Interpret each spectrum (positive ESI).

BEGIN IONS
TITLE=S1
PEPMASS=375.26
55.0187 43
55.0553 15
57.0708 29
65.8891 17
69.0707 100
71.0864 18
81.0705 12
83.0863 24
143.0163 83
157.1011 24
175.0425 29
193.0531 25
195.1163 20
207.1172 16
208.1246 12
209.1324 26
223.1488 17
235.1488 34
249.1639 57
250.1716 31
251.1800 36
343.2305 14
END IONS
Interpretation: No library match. Formula: undetermined. By mass alone: 157.1011 C12H13+, 81.0705 C6H9+. tR 6.1 min.

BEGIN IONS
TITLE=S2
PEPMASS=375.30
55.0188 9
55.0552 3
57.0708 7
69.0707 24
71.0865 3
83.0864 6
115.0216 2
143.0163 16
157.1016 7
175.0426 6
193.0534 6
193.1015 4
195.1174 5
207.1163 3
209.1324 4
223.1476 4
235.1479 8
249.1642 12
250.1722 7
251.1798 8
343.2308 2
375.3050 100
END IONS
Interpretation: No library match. Formula: undetermined. By mass alone: 157.1016 C12H13+. tR 6.1 min.

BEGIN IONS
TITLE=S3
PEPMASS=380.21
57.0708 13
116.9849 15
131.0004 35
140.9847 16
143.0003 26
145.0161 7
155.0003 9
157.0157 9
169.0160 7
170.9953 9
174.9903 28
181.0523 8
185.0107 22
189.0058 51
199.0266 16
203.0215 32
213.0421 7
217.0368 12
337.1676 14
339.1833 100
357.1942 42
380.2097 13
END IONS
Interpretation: Reads as metal adduct ion. (p = 0.65). tR 6.0 min.

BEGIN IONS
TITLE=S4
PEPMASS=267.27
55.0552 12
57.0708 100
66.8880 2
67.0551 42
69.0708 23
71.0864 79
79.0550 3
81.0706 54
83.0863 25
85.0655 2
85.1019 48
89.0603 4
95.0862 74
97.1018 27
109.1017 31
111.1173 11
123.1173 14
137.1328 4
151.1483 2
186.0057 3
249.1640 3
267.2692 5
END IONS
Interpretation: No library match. Formula: undetermined. By mass alone: 123.1173 C9H15+, 111.1173 C8H15+, 109.1017 C8H13+, 97.1018 C7H13+, 95.0862 C7H11+. tR 6.1 min.

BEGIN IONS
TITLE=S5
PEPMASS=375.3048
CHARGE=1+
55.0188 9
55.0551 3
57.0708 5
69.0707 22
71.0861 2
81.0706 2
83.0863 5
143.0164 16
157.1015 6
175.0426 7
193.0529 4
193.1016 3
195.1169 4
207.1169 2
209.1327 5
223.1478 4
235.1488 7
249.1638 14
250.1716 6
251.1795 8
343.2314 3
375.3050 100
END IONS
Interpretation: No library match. Formula: undetermined. By mass alone: 157.1015 C12H13+, 71.0861 C5H11+. tR 6.1 min.

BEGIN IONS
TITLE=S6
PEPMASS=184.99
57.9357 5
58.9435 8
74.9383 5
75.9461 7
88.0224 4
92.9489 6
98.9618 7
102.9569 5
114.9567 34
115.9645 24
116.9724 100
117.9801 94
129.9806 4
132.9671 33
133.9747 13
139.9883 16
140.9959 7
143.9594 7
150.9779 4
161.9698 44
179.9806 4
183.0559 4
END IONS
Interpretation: Reads as inorganic or metal-containing ion. (p = 0.80). tR 6.0 min.

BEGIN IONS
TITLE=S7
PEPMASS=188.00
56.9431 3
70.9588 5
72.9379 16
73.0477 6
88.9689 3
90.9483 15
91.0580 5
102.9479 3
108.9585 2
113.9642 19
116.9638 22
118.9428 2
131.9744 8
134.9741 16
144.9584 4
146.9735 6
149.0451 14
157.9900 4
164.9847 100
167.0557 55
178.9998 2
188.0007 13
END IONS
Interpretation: Reads as inorganic or metal-containing ion. (p = 0.80). tR 6.1 min.

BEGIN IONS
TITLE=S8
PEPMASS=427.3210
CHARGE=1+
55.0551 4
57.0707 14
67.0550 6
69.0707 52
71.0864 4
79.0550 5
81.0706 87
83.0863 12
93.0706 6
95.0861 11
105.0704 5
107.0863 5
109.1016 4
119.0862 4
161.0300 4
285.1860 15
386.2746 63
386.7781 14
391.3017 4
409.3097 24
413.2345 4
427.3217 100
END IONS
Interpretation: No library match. Formula: undetermined. By mass alone: 105.0704 C8H9+, 95.0861 C7H11+. tR 6.1 min.

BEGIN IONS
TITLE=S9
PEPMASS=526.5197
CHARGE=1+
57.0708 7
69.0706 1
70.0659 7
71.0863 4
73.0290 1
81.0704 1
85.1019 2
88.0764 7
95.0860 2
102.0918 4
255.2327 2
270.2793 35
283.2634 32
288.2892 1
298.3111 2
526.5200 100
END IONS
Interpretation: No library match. Formula: undetermined. By mass alone: 102.0918 C5H12NO+. tR 6.2 min.

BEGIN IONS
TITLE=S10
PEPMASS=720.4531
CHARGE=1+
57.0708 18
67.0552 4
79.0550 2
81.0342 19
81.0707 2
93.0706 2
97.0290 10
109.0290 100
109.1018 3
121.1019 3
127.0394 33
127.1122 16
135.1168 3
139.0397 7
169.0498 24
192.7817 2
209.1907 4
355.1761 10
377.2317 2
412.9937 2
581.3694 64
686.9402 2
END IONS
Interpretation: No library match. Formula: undetermined. By mass alone: 169.0498 C8H9O4+, 139.0397 C7H7O3+, 127.1122 C8H15O+, 127.0394 C6H7O3+, 109.0290 C6H5O2+, 97.0290 C5H5O2+. tR 6.0 min.

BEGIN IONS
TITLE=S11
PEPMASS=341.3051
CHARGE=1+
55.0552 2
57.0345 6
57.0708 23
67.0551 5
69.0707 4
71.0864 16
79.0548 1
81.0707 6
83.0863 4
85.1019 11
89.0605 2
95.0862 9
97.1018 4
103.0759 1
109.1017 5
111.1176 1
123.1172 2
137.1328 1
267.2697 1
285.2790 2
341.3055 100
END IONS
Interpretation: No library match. Formula: undetermined. By mass alone: 123.1172 C9H15+, 109.1017 C8H13+, 97.1018 C7H13+, 95.0862 C7H11+. tR 6.1 min.

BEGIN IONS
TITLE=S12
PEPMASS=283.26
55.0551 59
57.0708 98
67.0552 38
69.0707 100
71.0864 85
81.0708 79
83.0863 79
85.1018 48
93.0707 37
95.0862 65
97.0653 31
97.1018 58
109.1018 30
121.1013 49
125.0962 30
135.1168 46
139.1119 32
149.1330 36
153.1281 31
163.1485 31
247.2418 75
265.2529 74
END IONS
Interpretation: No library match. Formula: undetermined. tR 6.0 min.

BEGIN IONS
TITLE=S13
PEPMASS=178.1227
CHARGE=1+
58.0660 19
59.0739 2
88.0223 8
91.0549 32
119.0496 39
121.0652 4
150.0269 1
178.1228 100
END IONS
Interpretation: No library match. Formula: undetermined. By mass alone: 121.0652 C8H9O+. tR 6.2 min.

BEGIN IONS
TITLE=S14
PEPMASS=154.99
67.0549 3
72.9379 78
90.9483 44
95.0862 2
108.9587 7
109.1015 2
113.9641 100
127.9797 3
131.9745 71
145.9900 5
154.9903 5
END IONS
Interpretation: Reads as inorganic or metal-containing ion. (p = 0.80). tR 6.1 min.

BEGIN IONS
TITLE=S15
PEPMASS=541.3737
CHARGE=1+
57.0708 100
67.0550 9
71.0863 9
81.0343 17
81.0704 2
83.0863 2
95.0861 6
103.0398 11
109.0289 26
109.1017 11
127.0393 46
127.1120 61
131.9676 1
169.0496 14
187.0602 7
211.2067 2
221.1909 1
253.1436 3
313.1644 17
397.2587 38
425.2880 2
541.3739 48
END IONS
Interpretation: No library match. Formula: undetermined. By mass alone: 169.0496 C8H9O4+, 127.1120 C8H15O+, 127.0393 C6H7O3+, 109.1017 C8H13+, 109.0289 C6H5O2+, 95.0861 C7H11+. tR 6.0 min.

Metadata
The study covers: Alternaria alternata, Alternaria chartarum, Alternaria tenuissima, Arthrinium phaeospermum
Acquired on: Q Exactive Plus
Preparation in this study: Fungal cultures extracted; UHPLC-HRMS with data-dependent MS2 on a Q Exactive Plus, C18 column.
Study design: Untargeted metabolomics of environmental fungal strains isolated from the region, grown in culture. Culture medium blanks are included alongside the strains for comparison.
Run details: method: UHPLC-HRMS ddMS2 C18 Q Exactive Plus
Data set: environmental fungi dataset 01
MassIVE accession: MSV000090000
